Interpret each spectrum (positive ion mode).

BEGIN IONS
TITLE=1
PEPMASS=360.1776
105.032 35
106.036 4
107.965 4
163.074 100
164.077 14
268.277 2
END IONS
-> [M+NH4]+ of C20H22O5; probably Di(propylene glycol) dibenzoate, CC(COCC(C)OC(=O)c1ccccc1)OC(=O)c1ccccc1 or a near isomer. Likely class: Benzene and substituted derivatives. This scan alone may not settle the call. RT = 9.7 min.
Peaks: 105.032 C7H5O+; 163.074 C10H11O2+
Structure candidates for C20H22O5 [M+NH4]+, most likely first: Di(propylene glycol) dibenzoate, CC(COCC(C)OC(=O)c1ccccc1)OC(=O)c1ccccc1 (0.42); 2-(2-benzoyloxypropoxy)propyl benzoate, CC(COC(=O)c1ccccc1)OCC(C)OC(=O)c1ccccc1 (0.17); 2-(1-benzoyloxypropan-2-yloxy)propyl benzoate, CC(COC(=O)c1ccccc1)OC(C)COC(=O)c1ccccc1 (0.09); 3-(3-benzoyloxypropoxy)propyl benzoate, O=C(OCCCOCCCOC(=O)c1ccccc1)c1ccccc1 (0.07); not listed (0.25)

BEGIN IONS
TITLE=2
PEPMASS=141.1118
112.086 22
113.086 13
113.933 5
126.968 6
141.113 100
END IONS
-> Ion formula C6H13N4+; adduct and structure open. This scan alone may not settle the call. RT = 9.6 min

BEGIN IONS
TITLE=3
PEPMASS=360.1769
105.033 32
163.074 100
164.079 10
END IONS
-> [M+NH4]+ of C20H22O5; probably Di(propylene glycol) dibenzoate, CC(COCC(C)OC(=O)c1ccccc1)OC(=O)c1ccccc1 or a near isomer. Likely class: Benzene and substituted derivatives. RT = 9.6 min.
Peaks: 105.033 C7H5O+; 163.074 C10H11O2+
Structure candidates for C20H22O5 [M+NH4]+, most likely first: Di(propylene glycol) dibenzoate, CC(COCC(C)OC(=O)c1ccccc1)OC(=O)c1ccccc1 (0.34); 2-(2-benzoyloxypropoxy)propyl benzoate, CC(COC(=O)c1ccccc1)OCC(C)OC(=O)c1ccccc1 (0.14); 2-(1-benzoyloxypropan-2-yloxy)propyl benzoate, CC(COC(=O)c1ccccc1)OC(C)COC(=O)c1ccccc1 (0.06); 3-(3-benzoyloxypropoxy)propyl benzoate, O=C(OCCCOCCCOC(=O)c1ccccc1)c1ccccc1 (0.04); not listed (0.42)

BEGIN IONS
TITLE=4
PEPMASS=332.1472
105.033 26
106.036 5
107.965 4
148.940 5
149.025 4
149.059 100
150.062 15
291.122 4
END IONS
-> [M+NH4]+ of C18H18O5; probably Diethylene glycol dibenzoate, O=C(OCCOCCOC(=O)c1ccccc1)c1ccccc1 or a near isomer. Likely class: Benzene and substituted derivatives. RT = 9.7 min.
Peaks: 105.033 C7H5O+; 149.059 C9H9O2+; 291.122 C16H19O5+ (C2H3N lost)
Structure candidates for C18H18O5 [M+NH4]+, most likely first: Diethylene glycol dibenzoate, O=C(OCCOCCOC(=O)c1ccccc1)c1ccccc1 (0.48); not listed (0.52)

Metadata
Sample origin: Homo sapiens
Instrument: maXis
Run details: material: skin swab
Dataset: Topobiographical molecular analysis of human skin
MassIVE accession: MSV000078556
